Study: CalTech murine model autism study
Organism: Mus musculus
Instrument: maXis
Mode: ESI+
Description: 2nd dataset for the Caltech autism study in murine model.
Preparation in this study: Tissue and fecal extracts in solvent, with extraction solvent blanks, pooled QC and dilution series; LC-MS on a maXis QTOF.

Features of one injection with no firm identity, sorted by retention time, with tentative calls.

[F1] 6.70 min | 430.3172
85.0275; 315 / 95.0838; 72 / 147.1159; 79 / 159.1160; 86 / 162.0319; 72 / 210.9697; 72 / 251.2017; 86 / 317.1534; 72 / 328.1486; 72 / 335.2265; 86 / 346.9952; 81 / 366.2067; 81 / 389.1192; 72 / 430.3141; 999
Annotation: By mass alone: 159.1160 C12H15+, 147.1159 C11H15+, 85.0275 C4H5O2+. Tentative formulas, best first: C23H44NO6+ (48% of fragment height).

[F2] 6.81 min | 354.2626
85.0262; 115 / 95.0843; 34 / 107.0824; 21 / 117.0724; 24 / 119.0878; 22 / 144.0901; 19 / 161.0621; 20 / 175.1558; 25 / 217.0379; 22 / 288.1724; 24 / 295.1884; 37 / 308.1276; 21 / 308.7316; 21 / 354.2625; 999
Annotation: Likely formula C20H35NO4 ([M+H]+, ion C20H36NO4+).

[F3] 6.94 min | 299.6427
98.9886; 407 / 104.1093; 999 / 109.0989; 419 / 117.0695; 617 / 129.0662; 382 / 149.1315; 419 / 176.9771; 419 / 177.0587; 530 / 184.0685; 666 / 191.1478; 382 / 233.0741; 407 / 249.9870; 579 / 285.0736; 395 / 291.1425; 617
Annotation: No confident match or formula.

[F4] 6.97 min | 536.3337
86.0950; 40 C5H12N+ / 104.1064; 271 C5H14NO+ / 124.9993; 117 C2H6O4P+ / 166.0627; 78 / 184.0728; 999 C5H15NO4P+ / 258.1115; 46 C15H16NO3+ / 270.0977; 40 / 348.1384; 44 / 469.0421; 42 / 505.3510; 43 / 518.3245; 919 C26H49NO7P+ / 519.3254; 150 / 534.3187; 497 / 536.3317; 363 C26H51NO8P+ (precursor)
Annotation: Likely formula C26H50NO8P ([M+H]+, ion C26H51NO8P+). Class: Glycerophospholipids.

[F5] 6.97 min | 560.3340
104.1049; 200 / 105.1085; 47 / 124.9999; 100 C2H6O4P+ / 166.0575; 44 / 184.0724; 999 C5H15NO4P+ / 185.0745; 48 / 499.2361; 79 / 500.2345; 52 / 524.3033; 58 / 542.3251; 883 C28H49NO7P+ / 543.3252; 337 / 544.3292; 80 / 558.2954; 55 / 560.3386; 147
Annotation: Probably LPC 20:4;O, C28H50NO8P, as [M+H]+.

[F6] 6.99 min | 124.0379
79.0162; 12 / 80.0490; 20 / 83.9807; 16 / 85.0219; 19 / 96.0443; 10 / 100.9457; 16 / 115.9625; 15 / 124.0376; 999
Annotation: Ion formula probably C6H6NO2+. This scan alone may not settle the call.

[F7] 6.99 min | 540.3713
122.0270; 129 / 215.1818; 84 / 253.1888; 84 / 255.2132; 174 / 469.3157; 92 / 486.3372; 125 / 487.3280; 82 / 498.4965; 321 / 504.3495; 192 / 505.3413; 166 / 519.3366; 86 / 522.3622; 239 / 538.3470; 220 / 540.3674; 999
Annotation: Ion formula probably C30H54NO5S+.

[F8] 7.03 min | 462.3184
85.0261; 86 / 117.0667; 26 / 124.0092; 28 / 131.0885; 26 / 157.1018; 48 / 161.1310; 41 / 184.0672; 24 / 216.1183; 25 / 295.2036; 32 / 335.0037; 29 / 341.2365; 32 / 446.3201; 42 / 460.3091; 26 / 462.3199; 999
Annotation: Ion formula probably C25H45NNaO5+. This ion alone may not settle the call.

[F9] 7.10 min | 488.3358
85.0265; 89 C4H5O2+ / 91.0526; 32 C7H7+ / 131.0848; 47 C10H11+ / 133.0996; 20 C10H13+ / 135.1146; 20 C10H15+ / 144.0993; 24 / 147.0837; 23 / 147.1161; 21 C11H15+ / 157.1008; 22 C12H13+ / 159.1135; 28 / 231.1409; 22 / 470.3269; 254 C29H44NO4+ / 471.3190; 48 / 488.3383; 999 C29H46NO5+ (precursor)
Annotation: Likely formula C29H45NO5 ([M+H]+, ion C29H46NO5+).

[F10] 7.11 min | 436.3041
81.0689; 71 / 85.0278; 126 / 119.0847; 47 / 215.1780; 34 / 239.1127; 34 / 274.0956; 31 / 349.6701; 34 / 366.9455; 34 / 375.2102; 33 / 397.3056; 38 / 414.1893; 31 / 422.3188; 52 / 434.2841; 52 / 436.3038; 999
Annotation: Ion formula probably C25H42NO5+.

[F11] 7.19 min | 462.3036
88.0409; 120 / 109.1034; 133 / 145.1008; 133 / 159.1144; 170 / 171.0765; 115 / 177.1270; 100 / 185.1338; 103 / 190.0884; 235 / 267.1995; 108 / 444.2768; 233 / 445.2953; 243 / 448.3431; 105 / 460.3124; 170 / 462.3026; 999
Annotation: By mass alone: 145.1008 C11H13+.

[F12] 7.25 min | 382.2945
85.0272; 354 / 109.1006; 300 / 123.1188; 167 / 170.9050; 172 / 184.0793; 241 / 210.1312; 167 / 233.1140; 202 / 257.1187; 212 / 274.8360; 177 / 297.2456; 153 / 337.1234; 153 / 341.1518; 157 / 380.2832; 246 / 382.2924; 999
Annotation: Ion formula probably C22H40NO4+. Much of the strong signal is not assigned to this ion.

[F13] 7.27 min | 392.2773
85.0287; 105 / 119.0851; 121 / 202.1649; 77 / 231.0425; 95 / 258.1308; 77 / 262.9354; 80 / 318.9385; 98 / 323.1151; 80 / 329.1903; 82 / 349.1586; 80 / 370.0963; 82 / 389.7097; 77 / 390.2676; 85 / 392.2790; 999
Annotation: Ion formula probably C23H38NO4+. This scan alone may not settle the call.

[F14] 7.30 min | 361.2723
147.1147; 74 C11H15+ / 163.1148; 60 / 163.1462; 56 C12H19+ / 175.1511; 67 / 215.1835; 92 / 233.1510; 87 C15H21O2+ / 283.2387; 61 C21H31+ / 307.2401; 118 C23H31+ / 325.2440; 147 / 326.2530; 76 / 343.2589; 999 C23H35O2+ / 344.2686; 152 / 345.2723; 54 / 361.2702; 133 C23H37O3+ (precursor)
Annotation: Likely formula C23H36O3 ([M+H]+, ion C23H37O3+).

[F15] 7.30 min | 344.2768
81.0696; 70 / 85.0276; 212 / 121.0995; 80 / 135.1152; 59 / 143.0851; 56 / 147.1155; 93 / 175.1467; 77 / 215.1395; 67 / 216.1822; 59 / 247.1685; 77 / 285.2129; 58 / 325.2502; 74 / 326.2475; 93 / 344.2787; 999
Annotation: Composition C19H38NO4+; not identified further. This scan alone may not settle the call.
